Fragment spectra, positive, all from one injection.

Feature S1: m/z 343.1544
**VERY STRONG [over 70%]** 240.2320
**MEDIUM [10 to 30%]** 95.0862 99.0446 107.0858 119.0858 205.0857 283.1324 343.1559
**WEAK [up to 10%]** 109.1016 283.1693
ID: Ion formula C20H23O5+; adduct and structure open. Observed at 483 s.

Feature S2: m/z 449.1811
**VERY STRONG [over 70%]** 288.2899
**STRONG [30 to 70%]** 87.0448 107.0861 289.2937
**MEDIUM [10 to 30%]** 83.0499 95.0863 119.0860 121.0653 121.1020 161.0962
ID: By mass alone: 119.0860 C9H11+, 107.0861 C8H11+, 95.0863 C7H11+, 87.0448 C4H7O2+, 83.0499 C5H7O+. Observed at 493 s.

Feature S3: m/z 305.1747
**VERY STRONG [over 70%]** 305.1754 [precursor]
**STRONG [30 to 70%]** 157.1013 [C12H13+] 171.1170 [C13H15+] 177.0911 [C11H13O2+] 185.0960 [C13H13O+] 199.1122 [C14H15O+] 237.1121 [C13H17O4+ (loss of C5H8)] 245.1165 245.1537 [C16H21O2+ (loss of C2H4O2)] 287.1643 [C18H23O3+ (loss of H2O)]
ID: Best ion formula, uncertain: C18H25O4+. Observed at 493 s.

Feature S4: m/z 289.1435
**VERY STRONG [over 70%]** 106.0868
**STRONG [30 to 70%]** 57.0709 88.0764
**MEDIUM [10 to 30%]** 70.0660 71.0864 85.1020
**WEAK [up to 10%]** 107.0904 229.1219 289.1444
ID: By mass alone: 106.0868 C4H12NO2+, 88.0764 C4H10NO+, 85.1020 C6H13+, 71.0864 C5H11+, 70.0660 C4H8N+, 57.0709 C4H9+. Observed at 496 s.

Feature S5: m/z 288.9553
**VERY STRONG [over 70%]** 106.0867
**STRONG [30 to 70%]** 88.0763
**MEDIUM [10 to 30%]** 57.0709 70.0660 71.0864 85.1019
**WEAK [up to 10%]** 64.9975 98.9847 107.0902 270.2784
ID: By mass alone: 88.0763 C4H10NO+, 85.1019 C6H13+, 71.0864 C5H11+, 70.0660 C4H8N+, 57.0709 C4H9+. Observed at 520 s.

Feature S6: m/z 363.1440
**VERY STRONG [over 70%]** 243.1384 [C16H19O2+] 285.1486 [C18H21O3+ (loss of CH2O4)] 303.1597 317.1747 345.1698 363.1429 [precursor]
**STRONG [30 to 70%]** 123.0809 171.1167 [C13H15+] 229.1227 [C15H17O2+] 257.1534 [C17H21O2+]
ID: C19H23O7+; most likely C19H22O7 as [M+H]+. No structure assigned. Observed at 522 s.
Chance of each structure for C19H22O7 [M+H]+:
  Nagilactone C, CC(C)c1oc(=O)cc2c1C(O)C1OC(=O)C3(C)C(O)C4OC4C2(C)C13: 0.14
  CC1C(=O)OC2CC34C5OC(=O)C3(OC3OC(=O)C(C)C34C(C)C5C)C21: 0.04
  other: 0.82

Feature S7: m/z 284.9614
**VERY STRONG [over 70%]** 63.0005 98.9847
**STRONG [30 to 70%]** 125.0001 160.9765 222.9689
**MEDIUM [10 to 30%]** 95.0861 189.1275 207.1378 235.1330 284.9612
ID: Likely Tris(2-chloroethyl) phosphate, O=P(OCCCl)(OCCCl)OCCCl (C6H12Cl3O4P, [M+H]+). Observed at 526 s.
Chance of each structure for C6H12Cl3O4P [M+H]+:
  Tris(2-chloroethyl) phosphate, O=P(OCCCl)(OCCCl)OCCCl: 0.70
  other: 0.30

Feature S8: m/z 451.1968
**VERY STRONG [over 70%]** 268.2636
**STRONG [30 to 70%]** 81.0706 [C6H9+] 93.0705 [C7H9+] 109.0653 [C7H9O+] 451.1969 [precursor]
**MEDIUM [10 to 30%]** 95.0860 [C7H11+] 107.0860 [C8H11+] 109.1019 [C8H13+] 121.1012 313.1443 [C19H21O4+]
ID: Best ion formula, uncertain: C23H31O9+. Observed at 532 s.

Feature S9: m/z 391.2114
**VERY STRONG [over 70%]** 149.0233 [C8H5O3+] 331.1547 [C19H23O5+ (loss of C3H8O)] 373.1617
**STRONG [30 to 70%]** 83.0499 [C5H7O+] 119.0857 [C9H11+] 135.0805 [C9H11O+] 145.1014 [C11H13+] 229.1228 [C15H17O2+] 267.1380 313.1439 [C19H21O4+ (loss of C3H10O2)]
ID: C22H31O6+; most likely C22H30O6 as [M+H]+. No structure assigned. Observed at 535 s.

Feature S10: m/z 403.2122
**VERY STRONG [over 70%]** 81.0707 [C6H9+] 93.0705 [C7H9+] 95.0861 [C7H11+] 107.0860 [C8H11+] 109.0652 [C7H9O+] 119.0859 [C9H11+] 121.1015 171.1166 [C13H15+] 343.1544 [C20H23O5+ (loss of C3H8O)]
**STRONG [30 to 70%]** 325.1807 [C21H25O3+ (loss of C2H6O3)]
ID: C23H31O6+; most likely C23H30O6 as [M+H]+. No structure assigned. Observed at 536 s.

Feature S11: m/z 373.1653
**VERY STRONG [over 70%]** 255.1384 [C17H19O2+] 275.1281 [C16H19O4+ (loss of C5H6O2)] 297.1496 [C19H21O3+ (loss of C2H4O3)] 315.1605 [C19H23O4+ (loss of C2H2O2)]
**STRONG [30 to 70%]** 133.1012 145.1013 [C11H13+] 241.1227 [C16H17O2+] 269.1536 [C18H21O2+] 343.1557 [C20H23O5+ (loss of CH2O)] 357.1702
ID: Best ion formula, uncertain: C21H25O6+. Observed at 537 s.

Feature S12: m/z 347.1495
**VERY STRONG [over 70%]** 287.1640 329.1750 347.1483 [precursor]
**STRONG [30 to 70%]** 107.0860 [C8H11+] 157.1012 [C12H13+] 241.1227 [C16H17O2+] 241.1579 269.1533 [C18H21O2+ (loss of CH2O4)] 287.1287 [C17H19O4+ (loss of C2H4O2)] 301.1801
ID: Ion formula C19H23O6+; adduct and structure open. Observed at 545 s.

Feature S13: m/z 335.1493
**VERY STRONG [over 70%]** 317.1750 335.1488 [precursor]
**STRONG [30 to 70%]** 119.0858 [C9H11+] 123.0807 173.0964 [C12H13O+] 215.1071 [C14H15O2+] 229.1225 [C15H17O2+] 257.1177 [C16H17O3+ (loss of C2H6O3)] 257.1539 [C17H21O2+ (loss of CH2O4)] 317.1385 [C18H21O5+ (loss of H2O)]
ID: Ion formula C18H23O6+; adduct and structure open. Observed at 546 s.

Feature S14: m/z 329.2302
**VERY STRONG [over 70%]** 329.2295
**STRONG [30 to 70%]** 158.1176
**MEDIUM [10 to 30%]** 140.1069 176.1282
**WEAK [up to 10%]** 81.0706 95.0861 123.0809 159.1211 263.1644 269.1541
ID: Ion formula C16H34NaO5+; adduct and structure open. Another ion of the same compound would help confirm this. Observed at 583 s.

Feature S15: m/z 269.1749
**VERY STRONG [over 70%]** 57.0709 [C4H9+] 81.0707 [C6H9+] 95.0862 [C7H11+] 107.0860 [C8H11+] 109.1017 [C8H13+] 111.0445 [C6H7O2+] 121.1015
**STRONG [30 to 70%]** 93.0706 [C7H9+] 121.0651 [C8H9O+] 123.0808
ID: Ion formula C15H25O4+; adduct and structure open. A better scan would help confirm this. Observed at 584 s.

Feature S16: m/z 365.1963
**VERY STRONG [over 70%]** 107.0861 [C8H11+] 119.0858 [C9H11+] 121.1014 123.0807 151.0755 [C9H11O2+] 365.1965 [precursor]
**STRONG [30 to 70%]** 95.0862 [C7H11+] 109.0653 [C7H9O+] 109.1016 [C8H13+] 115.0757 [C6H11O2+]
ID: C20H29O6+; most likely C20H28O6 as [M+H]+. No structure assigned. Observed at 585 s.

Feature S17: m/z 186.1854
**VERY STRONG [over 70%]** 186.1853 [precursor]
**MEDIUM [10 to 30%]** 88.0764 [C4H10NO+ (loss of C7H14)]
**WEAK [up to 10%]** 57.0708 [C4H9+] 74.0609 [C3H8NO+] 102.0919 [C5H12NO+ (loss of C6H12)] 130.1228 [C7H16NO+ (loss of C4H8)] 131.0857 145.1013 159.0806 159.1169
ID: C11H24NO+; most likely C11H23NO as [M+H]+. No structure assigned. Observed at 593 s.

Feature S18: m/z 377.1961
**VERY STRONG [over 70%]** 377.1952 [precursor]
**STRONG [30 to 70%]** 81.0708 [C6H9+] 93.0705 [C7H9+] 95.0863 [C7H11+] 107.0859 [C8H11+] 109.1015 [C8H13+] 119.0860 [C9H11+] 121.1016 123.0808 299.1647 [C19H23O3+ (loss of C2H6O3)]
ID: C21H29O6+; most likely C21H28O6 as [M+H]+. No structure assigned. Observed at 605 s.

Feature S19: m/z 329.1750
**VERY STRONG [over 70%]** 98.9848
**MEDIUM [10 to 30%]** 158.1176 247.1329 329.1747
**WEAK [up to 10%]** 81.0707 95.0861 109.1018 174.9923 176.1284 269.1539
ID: Ion formula C20H25O4+; adduct and structure open. Much of the strong signal is not assigned to this ion. Observed at 606 s.

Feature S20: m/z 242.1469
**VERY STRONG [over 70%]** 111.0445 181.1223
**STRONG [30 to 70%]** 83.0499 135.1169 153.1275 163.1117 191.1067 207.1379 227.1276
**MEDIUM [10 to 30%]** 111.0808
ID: Unknown. Observed at 617 s.

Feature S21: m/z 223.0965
**VERY STRONG [over 70%]** 149.0234 [C8H5O3+ (loss of C4H10O)] 153.1274
**STRONG [30 to 70%]** 81.0706 [C6H9+] 93.0705 [C7H9+] 97.0654 [C6H9O+] 107.0860 [C8H11+] 125.0599 [C7H9O2+ (loss of C5H6O2)] 135.1169 [C10H15+ (loss of C2O4)] 163.1117 205.1224
ID: [M+H]+ of C12H14O4; a weak lead is Diethyl phthalate, CCOC(=O)c1ccccc1C(=O)OCC or something close to it. Observed at 630 s.
Chance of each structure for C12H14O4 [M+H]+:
  Diethyl phthalate, CCOC(=O)c1ccccc1C(=O)OCC: 0.13
  other: 0.87

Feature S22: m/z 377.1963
**VERY STRONG [over 70%]** 95.0861 [C7H11+] 109.1017 [C8H13+] 123.0807 377.1951 [precursor]
**STRONG [30 to 70%]** 81.0707 [C6H9+] 93.0704 [C7H9+] 97.0653 [C6H9O+] 107.0860 [C8H11+] 109.0652 [C7H9O+] 121.1015
ID: C21H29O6+; most likely C21H28O6 as [M+H]+. No structure assigned. Observed at 631 s.

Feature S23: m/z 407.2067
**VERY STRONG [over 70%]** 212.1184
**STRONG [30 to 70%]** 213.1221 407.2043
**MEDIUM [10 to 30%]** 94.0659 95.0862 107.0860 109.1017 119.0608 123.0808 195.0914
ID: Best ion formula, uncertain: C22H31O7+. This spectrum alone may not be enough to confirm it. Observed at 632 s.

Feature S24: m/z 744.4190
**VERY STRONG [over 70%]** 313.2737 [C19H37O3+]
**STRONG [30 to 70%]** 245.1385 [C12H21O5+] 483.3685
**MEDIUM [10 to 30%]** 57.0709 [C4H9+] 83.0863 [C6H11+] 111.0809 [C7H11O+] 157.0862 [C8H13O3+] 175.0967 [C8H15O4+] 189.1123 [C9H17O4+] 314.2772
ID: C34H66NO14S+; most likely C34H62O14S as [M+NH4]+. No structure assigned. Likely class: Glycerolipids. Observed at 635 s.

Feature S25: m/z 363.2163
**VERY STRONG [over 70%]** 363.2148 [precursor]
**STRONG [30 to 70%]** 69.0707 [C5H9+] 95.0861 [C7H11+] 109.1015 [C8H13+] 123.0807
**MEDIUM [10 to 30%]** 97.0654 [C6H9O+] 107.0859 [C8H11+] 121.1014 133.1014 331.1902 [C18H28NaO4+ (loss of CH4O)]
ID: Best ion formula, uncertain: C19H32NaO5+. Another ion of the same compound would help confirm this. Observed at 640 s.

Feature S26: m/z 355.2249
**VERY STRONG [over 70%]** 57.0708 [C4H9+] 109.1016 [C8H13+] 199.0730 [C6H16O5P+]
**STRONG [30 to 70%]** 55.0552 [C4H7+] 69.0707 [C5H9+] 81.0706 [C6H9+] 83.0862 [C6H11+] 95.0861 [C7H11+] 101.0965 [C6H13O+] 123.1170 [C9H15+]
ID: C16H36O6P+; most likely C16H35O6P as [M+H]+. No structure assigned. A better scan would help confirm this. Observed at 654 s.
Chance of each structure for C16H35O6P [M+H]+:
  CCCCOCCOP(=O)(OCCCC)OCCOCCCC (in silico): 0.17
  other: 0.83

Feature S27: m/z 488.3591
**VERY STRONG [over 70%]** 89.0605
**STRONG [30 to 70%]** 57.0709 [C4H9+] 121.0653 [C8H9O+] 133.0863 165.0914 [C10H13O2+] 277.2167 359.2068 [C18H31O7+] 471.3327 [C26H47O7+ (loss of NH3)]
**MEDIUM [10 to 30%]** 177.1127 233.1903 [C16H25O+]
ID: Likely CC(C)(C)CC(C)(C)c1ccc(OCCOCCOCCOCCOCCOCCO)cc1 (C26H46O7, [M+NH4]+). Likely class: Benzene and substituted derivatives. Observed at 656 s.
Chance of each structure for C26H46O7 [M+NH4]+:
  CC(C)(C)CC(C)(C)c1ccc(OCCOCCOCCOCCOCCOCCO)cc1: 0.77
  other: 0.23

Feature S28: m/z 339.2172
**VERY STRONG [over 70%]** 69.0708 [C5H9+] 83.0864 [C6H11+] 95.0863 [C7H11+] 109.1018 [C8H13+] 121.1017 275.1646 [C17H23O3+ (loss of C2H8O2)]
**STRONG [30 to 70%]** 57.0709 [C4H9+] 81.0708 [C6H9+] 97.1019 [C7H13+] 107.0861 [C8H11+]
ID: Best ion formula, uncertain: C19H31O5+. Observed at 658 s.

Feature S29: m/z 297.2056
**VERY STRONG [over 70%]** 256.2628
**STRONG [30 to 70%]** 109.1014 [C8H13+] 279.2311
**MEDIUM [10 to 30%]** 57.0707 [C4H9+] 69.0706 [C5H9+] 81.0705 [C6H9+] 95.0859 [C7H11+] 123.1168 [C9H15+] 137.0959 [C9H13O+] 149.1322 [C11H17+]
ID: Best ion formula, uncertain: C17H29O4+. A better scan would help confirm this. Observed at 662 s.

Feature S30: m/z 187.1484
**VERY STRONG [over 70%]** 187.1484 [precursor]
**STRONG [30 to 70%]** 145.1014 [C11H13+ (loss of C3H6)]
**MEDIUM [10 to 30%]** 55.0553 [C4H7+] 83.0864 [C6H11+] 97.1019 [C7H13+ (loss of C7H6)] 119.0859 [C9H11+ (loss of C5H8)] 123.9648 125.0965 131.0859 [C10H11+ (loss of C4H8)] 159.1171 [C12H15+ (loss of C2H4)]
ID: Best ion formula, uncertain: C14H19+. Observed at 672 s.

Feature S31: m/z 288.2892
**VERY STRONG [over 70%]** 288.2892 [precursor]
**MEDIUM [10 to 30%]** 88.0762 [C4H10NO+] 106.0865 [C4H12NO2+]
**WEAK [up to 10%]** 57.0707 [C4H9+] 70.0658 [C4H8N+] 71.0862 [C5H11+] 85.1017 [C6H13+] 95.0860 [C7H11+] 270.2778 271.1689
ID: Best ion formula, uncertain: C17H38NO2+. Observed at 682 s.
Chance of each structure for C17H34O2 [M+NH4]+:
  Methyl hexadecanoate, CCCCCCCCCCCCCCCC(=O)OC: 0.24
  FA 17:0, CCCCCCCCCCCCCCCCC(=O)O: 0.07
  other: 0.69

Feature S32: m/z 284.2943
**VERY STRONG [over 70%]** 284.2945 [precursor]
**MEDIUM [10 to 30%]** 95.0859 [C7H11+]
**WEAK [up to 10%]** 57.0707 [C4H9+] 69.0706 [C5H9+] 88.0762 [C4H10NO+] 109.1014 [C8H13+] 121.1013 123.0805 235.1690 271.1900
ID: C18H38NO+; most likely C18H37NO as [M+H]+. No structure assigned. Observed at 688 s.

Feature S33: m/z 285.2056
**VERY STRONG [over 70%]** 57.0707 [C4H9+] 69.0706 [C5H9+] 81.0705 [C6H9+] 95.0860 [C7H11+] 109.1015 [C8H13+] 123.0804 235.1689 [C15H23O2+ (loss of CH6O2)] 271.1899 [C15H27O4+ (loss of CH2)]
**STRONG [30 to 70%]** 97.0652 [C6H9O+] 133.1012
ID: C16H29O4+; most likely C16H28O4 as [M+H]+. No structure assigned. Observed at 689 s.

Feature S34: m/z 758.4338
**VERY STRONG [over 70%]** 313.2729
**STRONG [30 to 70%]** 125.0960 [C8H13O+] 259.1534 497.3828
**MEDIUM [10 to 30%]** 57.0707 [C4H9+] 71.0863 [C5H11+] 97.1015 [C7H13+] 189.1118 [C9H17O4+] 203.1272 227.1270
ID: C35H68NO14S+; most likely C35H64O14S as [M+NH4]+. No structure assigned. Likely class: Glycerolipids. Observed at 694 s.

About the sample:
Listed for the study as a whole: Synechococcus, environmental samples
Instrument: Q Exactive
Method: Pos mode, MS2
Material: marine DOM
Study: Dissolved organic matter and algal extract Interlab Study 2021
Keywords: Marine water, Phytoplankton
Repository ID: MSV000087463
